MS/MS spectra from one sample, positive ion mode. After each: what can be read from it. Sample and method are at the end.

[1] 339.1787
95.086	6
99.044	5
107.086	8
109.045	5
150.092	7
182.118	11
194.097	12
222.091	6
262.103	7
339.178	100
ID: Likely formula C16H28O6 ([M+Na]+, ion C16H28NaO6+). This ion alone may not settle the call. Confidence 0.87. Observed at 249 s.
Peaks: 95.086: C7H11+; 99.044: C5H7O2+; 107.086: C8H11+; 339.178: precursor

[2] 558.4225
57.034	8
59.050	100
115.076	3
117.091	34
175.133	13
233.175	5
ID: [M+NH4]+ of C27H56O10, probably PPG (9), CC(O)COC(C)COC(C)COC(C)COC(C)COC(C)COC(C)COC(C)COC(C)CO. Likely class: Organooxygen compounds. Confidence 0.88. Observed at 255 s.
Ranked candidates for C27H56O10 [M+NH4]+: PPG (9), CC(O)COC(C)COC(C)COC(C)COC(C)COC(C)COC(C)COC(C)COC(C)CO (88%); something else (12%)
Peaks: 57.034: C3H5O+; 59.050: C3H7O+; 117.091: C6H13O2+; 175.133: C9H19O3+; 233.175: C12H25O4+

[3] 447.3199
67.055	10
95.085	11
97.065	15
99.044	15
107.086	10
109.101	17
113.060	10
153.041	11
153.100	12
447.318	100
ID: Tentative composition C24H44N2NaO4+. This ion alone may not settle the call. Confidence 0.62. Observed at 269 s.
Peaks: 67.055: C5H7+; 95.085: C7H11+; 97.065: C6H9O+; 99.044: C5H7O2+; 107.086: C8H11+; 109.101: C8H13+; 113.060: C6H9O2+; 153.100: C6H14N2NaO+; 447.318: precursor

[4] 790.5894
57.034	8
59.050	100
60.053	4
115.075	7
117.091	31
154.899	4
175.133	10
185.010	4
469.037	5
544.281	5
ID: [M+NH4]+ of C39H80O14, probably CC(O)COC(C)COC(C)COC(C)COC(C)COC(C)COC(C)COC(C)COC(C)COC(C)COC(C)COC(C)COC(C)CO. Likely class: Organooxygen compounds. Confidence 0.76. Observed at 314 s.
Ranked candidates for C39H80O14 [M+NH4]+: CC(O)COC(C)COC(C)COC(C)COC(C)COC(C)COC(C)COC(C)COC(C)COC(C)COC(C)COC(C)COC(C)CO (76%); something else (24%)
Peaks: 57.034: C3H5O+; 59.050: C3H7O+; 115.075: C6H11O2+; 117.091: C6H13O2+; 175.133: C9H19O3+

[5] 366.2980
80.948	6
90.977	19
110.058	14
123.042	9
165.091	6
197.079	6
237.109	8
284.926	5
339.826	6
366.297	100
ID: Tentative composition C20H41NNaO3+. A better scan would help confirm this. Observed at 317 s.

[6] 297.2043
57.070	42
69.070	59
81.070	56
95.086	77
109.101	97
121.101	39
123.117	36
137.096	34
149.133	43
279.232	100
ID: Tentative composition C15H30NaO4+. This ion alone may not settle the call. Confidence 0.54. Observed at 322 s.
Peaks: 57.070: C4H9+; 69.070: C5H9+; 81.070: C6H9+; 95.086: C7H11+; 109.101: C8H13+ (loss of C7H17NaO4); 121.101: C9H13+ (loss of C6H17NaO4); 123.117: C9H15+ (loss of C6H15NaO4); 137.096: C9H13O+ (loss of C6H17NaO3); 149.133: C11H17+ (loss of C4H13NaO4)

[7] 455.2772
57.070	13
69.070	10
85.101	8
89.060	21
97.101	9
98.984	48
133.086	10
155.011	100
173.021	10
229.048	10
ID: Tentatively the lipid LPG O-15:1 (C21H43O8P, [M+H]+). Confidence 0.69. Observed at 326 s.
Peaks: 57.070: C4H9+; 69.070: C5H9+; 85.101: C6H13+; 89.060: C4H9O2+; 97.101: C7H13+; 98.984: H4O4P+; 133.086: C6H13O3+; 155.011: C3H8O5P+; 173.021: C3H10O6P+; 229.048: C6H14O7P+

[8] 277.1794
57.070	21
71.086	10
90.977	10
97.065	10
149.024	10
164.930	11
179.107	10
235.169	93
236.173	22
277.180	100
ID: Tentative composition C17H25O3+. Confidence 0.61. Observed at 339 s.
Ranked candidates for C17H24O3 [M+H]+: (2,6-ditert-butyl-4-formylphenyl) acetate, CC(=O)Oc1c(C(C)(C)C)cc(C=O)cc1C(C)(C)C (43%); (2,4-ditert-butyl-6-formylphenyl) acetate, CC(=O)Oc1c(C=O)cc(C(C)(C)C)cc1C(C)(C)C (5%); something else (52%)
Peaks: 57.070: C4H9+; 71.086: C5H11+; 97.065: C6H9O+ (loss of C11H16O2); 149.024: C8H5O3+ (loss of C9H20); 179.107: C11H15O2+ (loss of C6H10O); 235.169: C15H23O2+ (loss of C2H2O); 277.180: precursor

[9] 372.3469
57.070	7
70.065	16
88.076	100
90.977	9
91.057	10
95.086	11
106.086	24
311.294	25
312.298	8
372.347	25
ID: Likely formula C22H45NO3 ([M+H]+, ion C22H46NO3+). Likely class: Fatty Acyls. Confidence 0.86. Observed at 345 s.
Ranked candidates for C22H45NO3 [M+H]+: N,N-bis(2-hydroxyethyl)octadecanamide, CCCCCCCCCCCCCCCCCC(=O)N(CCO)CCO (30%); 2-(2-hydroxyethylamino)ethyl octadecanoate, CCCCCCCCCCCCCCCCCC(=O)OCCNCCO (7%); something else (63%)
Peaks: 57.070: C4H9+; 70.065: C4H8N+; 88.076: C4H10NO+; 95.086: C7H11+; 106.086: C4H12NO2+; 311.294: C20H39O2+ (loss of C2H7NO); 372.347: precursor

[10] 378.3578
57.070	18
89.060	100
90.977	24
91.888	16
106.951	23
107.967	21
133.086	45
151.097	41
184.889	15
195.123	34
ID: Tentatively 2-[2-(2-pentadecoxyethoxy)ethoxy]ethanol, CCCCCCCCCCCCCCCOCCOCCOCCO or a related isomer (C21H44O4, [M+NH4]+). Confidence 0.54. Observed at 381 s.
Ranked candidates for C21H44O4 [M+NH4]+: 2-[2-(2-pentadecoxyethoxy)ethoxy]ethanol, CCCCCCCCCCCCCCCOCCOCCOCCO (54%); something else (46%)
Peaks: 57.070: C4H9+; 151.097: C6H15O4+

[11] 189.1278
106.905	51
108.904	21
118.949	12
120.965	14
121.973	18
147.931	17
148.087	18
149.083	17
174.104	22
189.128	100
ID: Small ions: 148.087 C8H10N3+. Observed at 394 s.

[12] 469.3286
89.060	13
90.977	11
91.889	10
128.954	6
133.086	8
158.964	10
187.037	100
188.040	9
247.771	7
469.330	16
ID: Tentative composition C28H46NaO4+. The call may need more than this one scan. Confidence 0.62. Observed at 415 s.
Peaks: 187.037: C9H8NaO3+; 469.330: precursor

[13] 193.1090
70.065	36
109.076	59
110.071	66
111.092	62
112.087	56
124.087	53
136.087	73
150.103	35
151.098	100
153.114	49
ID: Tentative composition C9H13N4O+. The call may need more than this one scan. Confidence 0.78. Observed at 447 s.
Peaks: 70.065: C4H8N+ (loss of C5H5N3O); 109.076: C6H9N2+ (loss of C3H4N2O); 110.071: C5H8N3+ (loss of C4H5NO); 111.092: C6H11N2+ (loss of C3H2N2O); 112.087: C5H10N3+ (loss of C4H3NO); 124.087: C6H10N3+ (loss of C3H3NO); 136.087: C7H10N3+ (loss of C2H3NO); 150.103: C8H12N3+ (loss of HNCO); 151.098: C7H11N4+ (loss of C2H2O)

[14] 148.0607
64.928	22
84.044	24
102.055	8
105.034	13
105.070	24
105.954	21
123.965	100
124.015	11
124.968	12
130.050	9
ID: Composition C5H10NO4+; not identified further. Much of the strong signal is not assigned to this ion. Observed at 504 s.

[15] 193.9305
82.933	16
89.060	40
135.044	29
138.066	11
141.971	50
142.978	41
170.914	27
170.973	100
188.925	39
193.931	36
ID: Likely inorganic or metal-containing ion. Confidence 0.80. Observed at 591 s.
